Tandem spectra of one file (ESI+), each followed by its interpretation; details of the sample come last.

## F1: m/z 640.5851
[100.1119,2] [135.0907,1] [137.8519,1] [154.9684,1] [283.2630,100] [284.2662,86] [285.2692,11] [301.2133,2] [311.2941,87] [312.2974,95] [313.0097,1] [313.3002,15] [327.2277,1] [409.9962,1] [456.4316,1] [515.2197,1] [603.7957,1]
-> Best ion formula, uncertain: C39H78NO5+. Retention time: 3601 s.

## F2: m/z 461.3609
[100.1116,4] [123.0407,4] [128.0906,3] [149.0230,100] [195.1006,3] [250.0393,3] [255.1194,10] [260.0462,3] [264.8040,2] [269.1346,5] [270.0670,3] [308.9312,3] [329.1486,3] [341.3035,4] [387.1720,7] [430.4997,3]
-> Ion C29H49O4+, likely [M+H]+ of C29H48O4; structure open. Class: Benzene and substituted derivatives. A better scan would help confirm this. (p = 0.86). Retention time: 3606 s.
Peaks: 149.0230 C8H5O3+
Ranked candidates for C29H48O4 [M+H]+: 1-O-decyl 2-O-undecyl benzene-1,2-dicarboxylate, CCCCCCCCCCCOC(=O)c1ccccc1C(=O)OCCCCCCCCCC (0.13) | 2-henicosoxycarbonylbenzoic acid, CCCCCCCCCCCCCCCCCCCCCOC(=O)c1ccccc1C(=O)O (0.08) | other (0.79)

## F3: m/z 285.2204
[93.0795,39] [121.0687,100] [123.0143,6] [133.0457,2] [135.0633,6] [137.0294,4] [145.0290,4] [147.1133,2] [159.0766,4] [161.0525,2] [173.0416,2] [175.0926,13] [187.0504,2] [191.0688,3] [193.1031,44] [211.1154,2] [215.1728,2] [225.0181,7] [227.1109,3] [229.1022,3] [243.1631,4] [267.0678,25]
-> Ion formula C20H29O+; adduct and structure open. A better scan would help confirm this. Some main peaks are unassigned, so the spectrum may be mixed. Retention time: 3608 s.

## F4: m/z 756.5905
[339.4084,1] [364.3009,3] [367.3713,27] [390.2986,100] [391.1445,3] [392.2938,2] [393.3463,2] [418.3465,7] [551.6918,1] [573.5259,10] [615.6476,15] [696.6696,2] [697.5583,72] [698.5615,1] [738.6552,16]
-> Ion formula C43H83NO7P+; adduct and structure open. A better scan would help confirm this. Retention time: 3612 s.

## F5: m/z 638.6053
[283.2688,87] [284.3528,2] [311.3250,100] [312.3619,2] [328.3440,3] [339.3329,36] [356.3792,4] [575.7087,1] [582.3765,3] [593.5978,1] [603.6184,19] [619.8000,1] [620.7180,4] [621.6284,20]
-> Ion formula C40H80NO4+; adduct and structure open. A better scan would help confirm this. Some main peaks are unassigned, so the spectrum may be mixed. Retention time: 3614 s.

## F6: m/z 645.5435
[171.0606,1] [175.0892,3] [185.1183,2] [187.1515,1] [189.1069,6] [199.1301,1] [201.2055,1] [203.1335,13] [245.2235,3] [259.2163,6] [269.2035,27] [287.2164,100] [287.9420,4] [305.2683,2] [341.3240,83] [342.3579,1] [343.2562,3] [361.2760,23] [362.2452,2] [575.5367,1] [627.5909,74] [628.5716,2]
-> Ion formula C41H73O5+; adduct and structure open. A better scan would help confirm this. Some main peaks are unassigned, so the spectrum may be mixed. Retention time: 3625 s.

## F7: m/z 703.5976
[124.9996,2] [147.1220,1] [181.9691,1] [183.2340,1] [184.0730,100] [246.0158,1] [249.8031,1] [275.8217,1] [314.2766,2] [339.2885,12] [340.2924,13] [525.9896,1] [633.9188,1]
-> Candidate ion formulas, none certain: C41H84O6P+ (score 0.63, explains 56%). The first would be C41H83O6P as [M+H]+. Retention time: 3630 s.

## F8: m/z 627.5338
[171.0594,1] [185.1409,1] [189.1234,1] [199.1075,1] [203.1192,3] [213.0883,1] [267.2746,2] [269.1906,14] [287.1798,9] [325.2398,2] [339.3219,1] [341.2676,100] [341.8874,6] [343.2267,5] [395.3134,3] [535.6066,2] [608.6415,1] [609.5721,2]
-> Best ion formula, uncertain: C41H71O4+. A better scan would help confirm this. (p = 0.78). Retention time: 3632 s.
Peaks: 343.2267 C22H31O3+ | 341.2676 C20H37O4+ | 287.1798 C22H23+ | 269.1906 C19H25O+

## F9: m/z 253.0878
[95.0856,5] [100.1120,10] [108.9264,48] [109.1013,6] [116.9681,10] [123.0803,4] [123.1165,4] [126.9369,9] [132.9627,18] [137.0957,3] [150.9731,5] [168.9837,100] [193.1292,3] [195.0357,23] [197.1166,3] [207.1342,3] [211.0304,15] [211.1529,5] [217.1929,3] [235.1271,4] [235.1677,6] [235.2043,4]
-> Low-mass fragments fit 109.1013 C8H13+, 95.0856 C7H11+. Retention time: 3640 s.

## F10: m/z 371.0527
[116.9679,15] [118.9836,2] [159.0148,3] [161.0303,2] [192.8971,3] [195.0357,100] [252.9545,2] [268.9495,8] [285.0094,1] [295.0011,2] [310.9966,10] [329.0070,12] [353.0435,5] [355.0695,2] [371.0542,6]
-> Likely metal adduct ion. (p = 0.78). Retention time: 3643 s.

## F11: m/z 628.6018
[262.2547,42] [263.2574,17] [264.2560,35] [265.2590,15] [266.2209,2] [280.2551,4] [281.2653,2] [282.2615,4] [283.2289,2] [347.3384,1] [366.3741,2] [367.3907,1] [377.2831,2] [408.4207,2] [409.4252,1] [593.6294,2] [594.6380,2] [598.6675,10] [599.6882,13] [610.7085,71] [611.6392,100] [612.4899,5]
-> Likely inorganic or metal-containing ion. (p = 0.80). Retention time: 3661 s.

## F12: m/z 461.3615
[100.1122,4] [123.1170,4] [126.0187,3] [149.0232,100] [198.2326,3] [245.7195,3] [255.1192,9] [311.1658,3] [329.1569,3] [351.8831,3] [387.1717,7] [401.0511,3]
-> Ion C29H49O4+, likely [M+H]+ of C29H48O4; structure open. Class: Benzene and substituted derivatives. (p = 0.91). Retention time: 3668 s.
Peaks: 149.0232 C8H5O3+
Ranked candidates for C29H48O4 [M+H]+: 1-O-decyl 2-O-undecyl benzene-1,2-dicarboxylate, CCCCCCCCCCCOC(=O)c1ccccc1C(=O)OCCCCCCCCCC (0.16) | 2-henicosoxycarbonylbenzoic acid, CCCCCCCCCCCCCCCCCCCCCOC(=O)c1ccccc1C(=O)O (0.10) | 2-O-heptan-2-yl 1-O-tetradecyl benzene-1,2-dicarboxylate, CCCCCCCCCCCCCCOC(=O)c1ccccc1C(=O)OC(C)CCCCC (0.03) | other (0.71)

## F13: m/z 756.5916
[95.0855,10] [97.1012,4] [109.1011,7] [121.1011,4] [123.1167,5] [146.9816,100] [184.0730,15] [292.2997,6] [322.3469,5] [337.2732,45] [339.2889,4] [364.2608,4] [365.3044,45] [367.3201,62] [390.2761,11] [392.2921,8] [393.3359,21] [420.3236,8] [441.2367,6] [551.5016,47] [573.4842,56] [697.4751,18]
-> Best ion formula, uncertain: C43H83NO7P+. (p = 0.69). Retention time: 3673 s.
Peaks: 551.5016 C35H67O4+ | 420.3236 C22H47NO4P+ | 393.3359 C25H45O3+ | 392.2921 C20H43NO4P+ | 390.2761 C20H41NO4P+ | 367.3201 C23H43O3+ | 365.3044 C23H41O3+ | 337.2732 C21H37O3+ | 322.3469 C22H44N+ | 292.2997 C20H38N+ | 184.0730 C5H15NO4P+ | 123.1167 C9H15+ | 121.1011 C9H13+ | 109.1011 C8H13+ | 97.1012 C7H13+ | 95.0855 C7H11+

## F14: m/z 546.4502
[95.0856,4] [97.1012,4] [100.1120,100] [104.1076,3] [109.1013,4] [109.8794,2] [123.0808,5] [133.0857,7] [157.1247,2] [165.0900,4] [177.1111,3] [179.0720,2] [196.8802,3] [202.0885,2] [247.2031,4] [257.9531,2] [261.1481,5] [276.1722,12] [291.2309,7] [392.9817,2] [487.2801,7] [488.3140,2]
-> Best ion formula, uncertain: C34H60NO4+. A better scan would help confirm this. (p = 0.87). Retention time: 3676 s.
Peaks: 291.2309 C19H31O2+ | 276.1722 C17H24O3+• | 261.1481 C16H21O3+ | 123.0808 C8H11O+ | 100.1120 C6H14N+ | 95.0856 C7H11+

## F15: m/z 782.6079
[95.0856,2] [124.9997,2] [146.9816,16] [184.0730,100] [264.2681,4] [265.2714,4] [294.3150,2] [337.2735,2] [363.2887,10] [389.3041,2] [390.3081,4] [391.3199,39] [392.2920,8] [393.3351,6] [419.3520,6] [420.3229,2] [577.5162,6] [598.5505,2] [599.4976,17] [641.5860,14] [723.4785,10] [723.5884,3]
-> Best ion formula, uncertain: C45H85NO7P+. A better scan would help confirm this. (p = 0.73). Retention time: 3706 s.
Peaks: 641.5860 C43H77O3+ | 577.5162 C37H69O4+ | 419.3520 C27H47O3+ | 393.3351 C25H45O3+ | 392.2920 C20H43NO4P+ | 391.3199 C25H43O3+ | 363.2887 C23H39O3+ | 184.0730 C5H15NO4P+

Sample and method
Species: Mus musculus
Mass spectrometer: LTQ Orbitrap Velos Pro
Sample: method: lipidomics LC-MS/MS positive mode, LTQ Orbitrap Velos Pro; time: 1 days; material: lung
Title: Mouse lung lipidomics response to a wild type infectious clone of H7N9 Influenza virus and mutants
Keywords: omics, lipidomics, H7N9
